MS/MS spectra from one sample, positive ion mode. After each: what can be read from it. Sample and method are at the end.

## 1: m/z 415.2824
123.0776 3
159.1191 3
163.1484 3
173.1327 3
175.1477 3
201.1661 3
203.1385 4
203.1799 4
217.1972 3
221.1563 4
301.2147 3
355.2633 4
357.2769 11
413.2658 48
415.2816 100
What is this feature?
The ion is C24H40NaO4+. Elutes at 6.0 min.

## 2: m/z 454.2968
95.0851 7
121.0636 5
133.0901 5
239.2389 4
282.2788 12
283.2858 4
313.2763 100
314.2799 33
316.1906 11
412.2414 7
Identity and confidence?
The ion is C22H42N2NaO6+. What was isolated is the M+1 isotope of that ion. Elutes at 6.3 min.

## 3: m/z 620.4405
87.0449 4
89.0604 41 C4H9O2+
121.0658 32 C8H9O+
131.0712 5 C6H11O3+
133.0869 90 C6H13O3+
134.0900 7
135.0818 5
147.0815 23 C10H11O+
149.0972 12 C10H13O+
163.1131 7
165.0922 38 C10H13O2+
166.0959 4
167.1075 4
175.0976 5 C8H15O4+
177.1138 40
191.1083 6
209.1184 17 C12H17O3+
211.1343 4
221.1393 9 C10H21O5+
233.1917 70
234.1947 12
235.1351 4
253.1450 4
259.2069 7 C18H27O+
265.1655 5 C12H25O6+
277.2184 100
278.2219 21
321.2444 15 C23H31N+•
477.9937 5
491.2879 18
492.2916 5
540.0093 13
558.0205 4
603.4133 33 C32H59O10+ (loss of NH3)
604.4155 13
620.4393 24 precursor
What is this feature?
C32H62NO10+; most likely C32H58O10 as [M+NH4]+. No structure assigned. A better scan would help confirm this. Confidence 0.85. Elutes at 6.7 min.
Candidates for C32H58O10 [M+NH4]+, with the chance of each: CCCCCCCCc1ccc(OCCOCCOCCOCCOCCOCCOCCOCCOCCO)cc1 0.21; Igepal CA, CC(C)(C)CC(C)(C)c1ccc(OCCOCCOCCOCCOCCOCCOCCOCCOCCO)cc1 0.12; not listed 0.67

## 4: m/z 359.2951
81.0711 54
83.0863 15 C6H11+
93.0719 26
95.0850 43 C7H11+
107.0858 61 C8H11+
109.0995 41
121.1016 62 C9H13+
122.1064 12
123.1153 13
133.1036 12
135.0818 12
135.1165 100 C10H15+
145.1027 18
147.1169 27 C11H15+
149.0960 17 C10H13O+
149.1329 83 C11H17+
150.1373 17
161.1314 15
163.1478 47 C12H19+
173.1342 17
175.1505 14
177.1281 20 C12H17O+
177.1662 12
189.1610 27
190.1734 13
195.1395 24
209.1524 15
213.1607 12
227.1788 11 C17H23+
239.1307 37
249.1137 12
249.1830 11
257.1418 19
263.1966 15
323.2756 14
359.2934 56 precursor
What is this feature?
[M+H-H2O]+ of C24H40O3; best candidate, uncertain: Lithocholic acid, CC(CCC(=O)O)C1CCC2C3CCC4CC(O)CCC4(C)C3CCC12C. Class: Steroids and steroid derivatives. Confidence 0.59. Elutes at 6.8 min.
Candidates for C24H40O3 [M+H-H2O]+, with the chance of each: Lithocholic acid, CC(CCC(=O)O)C1CCC2C3CCC4CC(O)CCC4(C)C3CCC12C 0.59; CC(CCC(=O)O)C1CCC2C3CCC4CCCC(O)C4(C)C3CCC12C 0.04; 7alpha-Hydroxy-5beta-cholan-24-oic Acid, CC(CCC(=O)O)C1CCC2C3C(O)CC4CCCCC4(C)C3CCC12C 0.03; not listed 0.34

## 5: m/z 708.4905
89.0590 58 C4H9O2+
90.0640 7
119.0468 7
121.0654 18 C8H9O+
131.0702 16 C6H11O3+
133.0861 100 C6H13O3+
134.0900 6
135.0789 8
147.0790 19
149.0963 13 C10H13O+
163.1151 10
165.0901 37
177.1131 62 C8H17O4+
178.1176 8
191.1031 11
209.1169 11 C12H17O3+
219.1239 10 C10H19O5+
221.1361 13
233.1908 73 C16H25O+
234.1932 15
247.2088 7
253.1436 8 C14H21O4+
259.2087 15
275.2392 8
277.2173 95 C18H29O2+
278.2221 17
303.2346 7
305.2447 7
321.2419 22 C20H33O3+
579.3367 9 C28H51O12+
625.3946 8
626.3959 7
691.4581 26
692.4672 20
705.3991 7
708.4882 59 precursor
Identity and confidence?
C36H70NO12+; most likely C36H66O12 as [M+NH4]+. No structure assigned. Confidence 0.86. Elutes at 6.8 min.
Candidates for C36H66O12 [M+NH4]+, with the chance of each: Octoxynol-11, CC(C)(C)CC(C)(C)c1ccc(OCCOCCOCCOCCOCCOCCOCCOCCOCCOCCOCCO)cc1 0.44; CCCCCCCCc1ccc(OCCOCCOCCOCCOCCOCCOCCOCCOCCOCCOCCO)cc1 0.20; not listed 0.36

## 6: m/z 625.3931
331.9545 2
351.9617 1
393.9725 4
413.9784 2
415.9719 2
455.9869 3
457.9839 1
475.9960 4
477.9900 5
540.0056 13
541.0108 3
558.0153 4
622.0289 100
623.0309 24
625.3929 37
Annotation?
The ion is C32H58NaO10+. Another ion of the same compound would help confirm this. Much of the strong signal is not assigned to this ion. Elutes at 6.9 min.

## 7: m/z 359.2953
81.0698 36 C6H9+
83.0859 9 C6H11+
93.0701 42 C7H9+
94.0747 9
95.0854 52 C7H11+
97.0648 10 C6H9O+
105.0709 11 C8H9+
107.0855 48 C8H11+
109.1010 50 C8H13+
115.0756 8 C6H11O2+
119.0850 16 C9H11+
121.1005 76 C9H13+
123.1167 21 C9H15+
133.1019 37 C10H13+
135.0806 10 C9H11O+
135.1172 100 C10H15+
136.1181 9
147.1186 18
149.0928 10
149.1322 78 C11H17+
159.1173 14 C12H15+
161.1332 29 C12H17+
163.1120 10 C11H15O+
163.1487 24 C12H19+
167.1060 9 C10H15O2+
173.1339 11
175.1496 12
177.1283 20 C12H17O+
179.1055 9
181.1238 11
191.1432 10 C13H19O+
195.1374 22 C12H19O2+
203.1778 14
249.1866 15
263.2007 16 C17H27O2+ (loss of C7H12)
359.2968 39 precursor
Annotation?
[M+H-H2O]+ of C24H40O3; best candidate, uncertain: Lithocholic acid, CC(CCC(=O)O)C1CCC2C3CCC4CC(O)CCC4(C)C3CCC12C. Confidence 0.60. Elutes at 6.9 min.
Candidates for C24H40O3 [M+H-H2O]+, with the chance of each: Lithocholic acid, CC(CCC(=O)O)C1CCC2C3CCC4CC(O)CCC4(C)C3CCC12C 0.60; CC(CCC(=O)O)C1CCC2C3CCC4CCCC(O)C4(C)C3CCC12C 0.04; 7alpha-Hydroxy-5beta-cholan-24-oic Acid, CC(CCC(=O)O)C1CCC2C3C(O)CC4CCCCC4(C)C3CCC12C 0.03; not listed 0.33

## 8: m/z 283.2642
67.0546 8 C5H7+
69.0707 42 C5H9+
79.0547 22 C6H7+
81.0708 64 C6H9+
83.0503 14
83.0857 71 C6H11+
85.1016 11 C6H13+
91.0556 14
93.0697 65 C7H9+
95.0859 69 C7H11+
96.0907 8
97.0660 32
97.1009 66 C7H13+
105.0705 8 C8H9+
107.0853 80 C8H11+
108.0881 8
109.1014 45 C8H13+
111.0804 34 C7H11O+
111.1171 21 C8H15+
121.1016 95 C9H13+
123.1170 13 C9H15+
125.0961 19 C8H13O+
129.1271 6 C8H17O+
135.1166 100 C10H15+
136.1211 7
137.1336 11 C10H17+
139.1119 27 C9H15O+
149.1328 71 C11H17+
153.1271 25 C10H17O+
163.1488 46
167.1436 11 C11H19O+
177.1634 30
181.1577 11
191.1816 15
195.1749 8 C13H23O+ (loss of C5H12O)
247.2406 17
What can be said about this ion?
C18H35O2+; most likely C18H34O2 as [M+H]+. No structure assigned. Class: Fatty Acyls. Confidence 0.86. Elutes at 7.0 min.

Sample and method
Source: Homo sapiens
Instrument: maXis
Preparation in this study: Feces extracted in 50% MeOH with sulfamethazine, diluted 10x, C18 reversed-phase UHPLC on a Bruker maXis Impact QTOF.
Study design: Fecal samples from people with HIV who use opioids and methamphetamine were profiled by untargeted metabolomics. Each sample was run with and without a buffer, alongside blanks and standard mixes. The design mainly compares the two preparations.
Treatment: with buffer
Material: feces
Clinical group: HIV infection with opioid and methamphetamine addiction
Extract: 50% methanol
Method: C18 RP-UHPLC, Bruker maXis Impact
Project: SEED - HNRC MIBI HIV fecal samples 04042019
Tags: CMI, SEED, HIV, fecal, Human
